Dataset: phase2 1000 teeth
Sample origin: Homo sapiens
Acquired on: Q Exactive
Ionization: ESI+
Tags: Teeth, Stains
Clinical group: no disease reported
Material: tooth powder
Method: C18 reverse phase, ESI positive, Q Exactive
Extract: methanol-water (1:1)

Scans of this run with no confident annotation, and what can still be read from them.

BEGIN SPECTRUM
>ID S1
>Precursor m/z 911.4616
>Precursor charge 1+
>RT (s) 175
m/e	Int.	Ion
911.4617	100	C46H64N8NaO10+ precursor
798.3771	28
292.1252	11
501.2440	9
701.3278	7
536.2462	3
120.0805	3	C8H10N+
655.3240	3
86.0966	2	C5H12N+
155.0815	2	C7H11N2O2+
END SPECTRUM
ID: Tentatively CCC(C)C(NC(=O)C1CCCN1C(=O)CNC(=O)C1CCCN1C(=O)C(Cc1ccccc1)NC(=O)C1CCCN1C(=O)C(Cc1ccc(O)cc1)NC(=O)C(N)C(C)C)C(=O)O or a related isomer (C46H64N8O10, [M+Na]+). Class: Carboxylic acids and derivatives.
Ranked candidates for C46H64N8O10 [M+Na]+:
CCC(C)C(NC(=O)C1CCCN1C(=O)CNC(=O)C1CCCN1C(=O)C(Cc1ccccc1)NC(=O)C1CCCN1C(=O)C(Cc1ccc(O)cc1)NC(=O)C(N)C(C)C)C(=O)O, p=0.55
other, p=0.45

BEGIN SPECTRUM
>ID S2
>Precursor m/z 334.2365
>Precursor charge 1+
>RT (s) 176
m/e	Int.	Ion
334.2372	100	C20H32NO3+ precursor
130.0647	62	C9H8N+
177.0907	53	C11H13O2+
234.1484	41	C14H20NO2+
133.0645	29	C9H9O+
290.1161	29
120.0806	15	C8H10N+
194.1170	12	C11H16NO2+
123.1171	7	C9H15+
272.1063	4
END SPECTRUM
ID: Ion C20H32NO3+, likely [M+H]+ of C20H31NO3; structure open. Class: Benzene and substituted derivatives.

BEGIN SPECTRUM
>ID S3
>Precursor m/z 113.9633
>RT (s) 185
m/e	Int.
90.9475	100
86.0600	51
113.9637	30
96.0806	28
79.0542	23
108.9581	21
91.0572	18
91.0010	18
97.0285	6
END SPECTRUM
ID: No annotation.

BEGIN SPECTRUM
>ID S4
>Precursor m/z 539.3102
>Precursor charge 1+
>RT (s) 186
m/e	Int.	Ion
539.3105	100	C31H43N2O6+ precursor
521.2995	14	C31H41N2O5+ loss of H2O
246.1482	11	C15H20NO2+
272.1637	11	C17H22NO2+
507.2841	10	C30H39N2O5+ loss of CH4O
288.1948	7	C18H26NO2+
192.1015	5	C11H14NO2+
234.1118	5	C13H16NO3+
244.1324	5	C15H18NO2+
205.1095	5	C12H15NO2+•
END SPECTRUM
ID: Ion C31H43N2O6+, likely [M+H]+ of C31H42N2O6; structure open.
Ranked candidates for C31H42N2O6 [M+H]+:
CCC1C[N+]2([O-])CCc3cc(OC)c(OC)cc3C2CC1CC1c2cc(OC)c(OC)cc2CCN1C(C)=O (in silico), p=0.12
other, p=0.88

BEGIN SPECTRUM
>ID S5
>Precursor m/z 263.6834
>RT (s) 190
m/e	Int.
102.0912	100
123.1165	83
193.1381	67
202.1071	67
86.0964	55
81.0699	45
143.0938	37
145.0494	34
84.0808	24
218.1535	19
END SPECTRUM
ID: No confident match or formula.

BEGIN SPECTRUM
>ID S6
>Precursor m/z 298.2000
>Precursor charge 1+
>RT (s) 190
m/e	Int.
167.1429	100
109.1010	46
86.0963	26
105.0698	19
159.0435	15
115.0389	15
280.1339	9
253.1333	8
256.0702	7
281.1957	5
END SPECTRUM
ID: Candidate ion formulas, none certain: C16H28NO4+ (70% of fragment height). Under C16H28NO4+: fragments: 167.1429 C11H19O+, 159.0435 C10H7O2+, 115.0389 C5H7O3+, 109.1010 C8H13+, 105.0698 C8H9+, 86.0963 C5H12N+.

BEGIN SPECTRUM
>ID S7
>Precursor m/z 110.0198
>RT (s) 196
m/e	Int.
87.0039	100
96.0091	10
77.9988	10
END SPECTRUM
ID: Reads as magnesium adduct ion (MgC2H4N3O+).

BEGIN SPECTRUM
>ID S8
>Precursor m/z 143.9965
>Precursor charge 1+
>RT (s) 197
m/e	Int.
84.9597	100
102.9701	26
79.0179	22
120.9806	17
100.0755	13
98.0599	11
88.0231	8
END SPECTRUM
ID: Reads as calcium adduct ion (CaC3H6NO3+).

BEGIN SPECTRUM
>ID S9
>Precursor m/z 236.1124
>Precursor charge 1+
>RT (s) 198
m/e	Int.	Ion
159.0650	100	C7H11O4+ loss of C2H7NO2
218.1547	7
133.0647	4
218.1183	4
END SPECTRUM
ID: [M+NH4]+ of C9H14O6, probably triacetin, CC(=O)OCC(COC(C)=O)OC(C)=O.
Ranked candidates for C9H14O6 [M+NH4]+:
triacetin, CC(=O)OCC(COC(C)=O)OC(C)=O, p=0.80
1,1-diacetyloxypropan-2-yl acetate, CC(=O)OC(C)C(OC(C)=O)OC(C)=O, p=0.04
other, p=0.16

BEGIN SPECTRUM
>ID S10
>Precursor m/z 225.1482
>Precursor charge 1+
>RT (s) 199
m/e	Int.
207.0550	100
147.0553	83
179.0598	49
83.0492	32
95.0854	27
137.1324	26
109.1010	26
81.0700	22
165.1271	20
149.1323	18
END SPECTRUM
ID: Ion C13H21O3+, likely [M+H]+ of C13H20O3; structure open.

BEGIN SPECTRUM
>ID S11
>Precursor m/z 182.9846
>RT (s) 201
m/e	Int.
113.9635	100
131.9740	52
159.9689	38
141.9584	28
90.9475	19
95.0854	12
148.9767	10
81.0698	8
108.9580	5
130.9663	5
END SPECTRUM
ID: Reads as inorganic or metal-containing ion.

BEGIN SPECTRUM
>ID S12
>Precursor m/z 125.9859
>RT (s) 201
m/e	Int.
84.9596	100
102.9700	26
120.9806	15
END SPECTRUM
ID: Reads as calcium adduct ion (CaC3H4NO2+).

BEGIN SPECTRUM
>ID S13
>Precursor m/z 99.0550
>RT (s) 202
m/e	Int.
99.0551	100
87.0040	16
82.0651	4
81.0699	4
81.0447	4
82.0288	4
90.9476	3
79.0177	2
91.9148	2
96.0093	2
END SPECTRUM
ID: Best ion formula, uncertain: C4H7N2O+.

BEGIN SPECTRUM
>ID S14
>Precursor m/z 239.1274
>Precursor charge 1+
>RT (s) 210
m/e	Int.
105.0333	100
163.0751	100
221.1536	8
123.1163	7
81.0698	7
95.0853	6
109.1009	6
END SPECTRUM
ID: Candidate ion formulas, none certain: C13H19O4+ (77% of fragment height). Top candidate: [M+H]+ of C13H18O4. Under C13H19O4+: main product ions: 163.0751 C10H11O2+, 123.1163 C9H15+, 109.1009 C8H13+, 105.0333 C7H5O+, 95.0853 C7H11+, 81.0698 C6H9+.

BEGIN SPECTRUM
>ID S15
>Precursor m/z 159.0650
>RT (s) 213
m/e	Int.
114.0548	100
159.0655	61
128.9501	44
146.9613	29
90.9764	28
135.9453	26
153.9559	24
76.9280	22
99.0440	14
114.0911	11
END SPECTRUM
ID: Reads as inorganic or metal-containing ion. A better scan would help confirm this.

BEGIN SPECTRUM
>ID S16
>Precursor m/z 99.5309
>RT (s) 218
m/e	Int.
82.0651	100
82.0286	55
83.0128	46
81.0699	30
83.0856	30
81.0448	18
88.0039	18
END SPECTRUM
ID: Not annotated.

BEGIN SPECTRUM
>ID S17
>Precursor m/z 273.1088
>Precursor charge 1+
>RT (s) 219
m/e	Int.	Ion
273.1087	100	C14H18NaO4+ precursor
131.0488	12	C9H7O+
126.0906	3
91.0540	3	C7H7+
188.0706	2
175.1463	2
205.9325	2
261.7592	2
END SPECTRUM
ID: Best ion formula, uncertain: C14H18NaO4+.
Ranked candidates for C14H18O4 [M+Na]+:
5-[(2,2-dimethyl-1,3-dioxan-5-yl)methyl]-1,3-benzodioxole, CC1(C)OCC(Cc2ccc3c(c2)OCO3)CO1, p=0.12
other, p=0.88

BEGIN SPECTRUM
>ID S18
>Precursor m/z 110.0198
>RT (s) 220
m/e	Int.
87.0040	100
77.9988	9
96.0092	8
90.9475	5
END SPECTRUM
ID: Reads as magnesium adduct ion (MgC2H4N3O+). A better scan would help confirm this.

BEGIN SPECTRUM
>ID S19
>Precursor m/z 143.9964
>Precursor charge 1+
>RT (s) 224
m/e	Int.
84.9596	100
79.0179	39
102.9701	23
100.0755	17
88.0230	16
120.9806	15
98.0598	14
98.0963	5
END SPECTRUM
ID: Reads as calcium adduct ion (CaC3H6NO3+).

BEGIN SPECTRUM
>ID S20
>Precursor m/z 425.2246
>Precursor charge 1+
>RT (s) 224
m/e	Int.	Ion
425.2248	100	C19H34N2NaO7+ precursor
339.1884	34	C15H28N2NaO5+ loss of C4H6O2
113.0594	14	C6H9O2+
337.2089	4	C16H30N2NaO4+ loss of C3H4O3
381.2353	3	C18H34N2NaO5+ loss of CO2
277.1514	1	C13H22N2NaO3+
END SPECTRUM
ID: Ion C19H34N2NaO7+, likely [M+Na]+ of C19H34N2O7; structure open. Class: Carboxylic acids and derivatives.
Ranked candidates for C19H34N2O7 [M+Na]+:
C=C(C)C(=O)OCCOC(=O)NCC(C)(C)CC(C)CCNC(=O)OCCO, p=0.11
C=C(C)C(=O)OCCOC(=O)NCCC(C)CC(C)(C)CNC(=O)OCCO, p=0.09
C=C(C)C(=O)OCCOC(=O)NCC(C)CC(C)(C)CCNC(=O)OCCO (in silico), p=0.07
C=C(C)C(=O)OCCOC(=O)NCCC(C)(C)CC(C)CNC(=O)OCCO (in silico), p=0.06
other, p=0.67

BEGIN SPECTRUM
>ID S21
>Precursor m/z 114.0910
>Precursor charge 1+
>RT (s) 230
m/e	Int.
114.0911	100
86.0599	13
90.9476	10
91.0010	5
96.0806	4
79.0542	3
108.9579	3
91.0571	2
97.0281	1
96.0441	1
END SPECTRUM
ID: [M+H]+ of C6H11NO, probably Caprolactam, OC1=NCCCCC1.

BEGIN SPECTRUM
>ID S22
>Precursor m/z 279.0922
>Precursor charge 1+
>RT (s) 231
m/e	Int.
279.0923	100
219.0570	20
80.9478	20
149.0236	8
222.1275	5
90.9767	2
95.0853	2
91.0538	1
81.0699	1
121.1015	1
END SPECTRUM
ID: The ion is C18H16OP+.

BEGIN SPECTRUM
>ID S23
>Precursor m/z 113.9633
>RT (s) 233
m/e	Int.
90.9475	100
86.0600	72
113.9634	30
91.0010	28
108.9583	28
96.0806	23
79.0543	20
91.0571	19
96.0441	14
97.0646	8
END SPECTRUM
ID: No annotation.

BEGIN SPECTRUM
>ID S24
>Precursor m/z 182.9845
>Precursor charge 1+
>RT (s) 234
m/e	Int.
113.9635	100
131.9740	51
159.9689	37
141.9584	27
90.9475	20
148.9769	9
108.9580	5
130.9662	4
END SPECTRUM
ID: Reads as inorganic or metal-containing ion.

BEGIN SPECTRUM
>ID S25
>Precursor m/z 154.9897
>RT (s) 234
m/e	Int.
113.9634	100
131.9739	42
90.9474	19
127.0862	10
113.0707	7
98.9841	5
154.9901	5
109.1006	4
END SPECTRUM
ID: Reads as inorganic or metal-containing ion.

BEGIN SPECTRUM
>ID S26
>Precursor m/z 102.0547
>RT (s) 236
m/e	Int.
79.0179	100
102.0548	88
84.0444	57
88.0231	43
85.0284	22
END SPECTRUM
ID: Ion C4H8NO2+, likely [M+H]+ of C4H7NO2; structure open.

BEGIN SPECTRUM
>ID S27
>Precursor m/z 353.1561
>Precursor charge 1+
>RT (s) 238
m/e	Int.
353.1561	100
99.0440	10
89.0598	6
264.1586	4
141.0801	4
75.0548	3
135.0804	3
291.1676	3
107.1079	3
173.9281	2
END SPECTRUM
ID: Best ion formula, uncertain: C16H26NaO7+.

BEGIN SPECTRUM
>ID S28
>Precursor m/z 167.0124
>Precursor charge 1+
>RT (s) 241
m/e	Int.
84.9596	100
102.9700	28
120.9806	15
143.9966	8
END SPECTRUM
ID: Reads as inorganic or metal-containing ion.

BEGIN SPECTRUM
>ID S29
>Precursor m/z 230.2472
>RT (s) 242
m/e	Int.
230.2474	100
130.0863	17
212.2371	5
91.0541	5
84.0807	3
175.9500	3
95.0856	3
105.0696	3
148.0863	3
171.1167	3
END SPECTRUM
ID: Best ion formula, uncertain: C14H32NO+.

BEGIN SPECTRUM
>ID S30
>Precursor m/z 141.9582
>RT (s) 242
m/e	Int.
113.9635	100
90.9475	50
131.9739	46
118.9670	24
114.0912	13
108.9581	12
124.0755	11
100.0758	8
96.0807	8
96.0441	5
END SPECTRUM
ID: Reads as iron adduct ion (FeC3H4NO2+).

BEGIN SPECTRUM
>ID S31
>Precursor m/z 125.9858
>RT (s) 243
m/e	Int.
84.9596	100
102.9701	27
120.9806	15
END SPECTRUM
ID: Reads as calcium adduct ion (CaC3H4NO2+).

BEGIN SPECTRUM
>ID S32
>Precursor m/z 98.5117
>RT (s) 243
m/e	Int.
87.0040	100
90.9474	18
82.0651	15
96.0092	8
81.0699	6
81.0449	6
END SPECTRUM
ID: Unknown.

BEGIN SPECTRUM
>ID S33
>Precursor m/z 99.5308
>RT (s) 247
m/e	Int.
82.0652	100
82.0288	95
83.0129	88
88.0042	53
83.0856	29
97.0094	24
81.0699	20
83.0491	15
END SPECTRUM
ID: No annotation.

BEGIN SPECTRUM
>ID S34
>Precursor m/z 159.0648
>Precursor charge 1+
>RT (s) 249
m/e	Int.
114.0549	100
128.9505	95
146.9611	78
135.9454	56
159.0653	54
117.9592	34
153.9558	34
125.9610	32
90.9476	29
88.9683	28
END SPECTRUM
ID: Reads as inorganic or metal-containing ion.
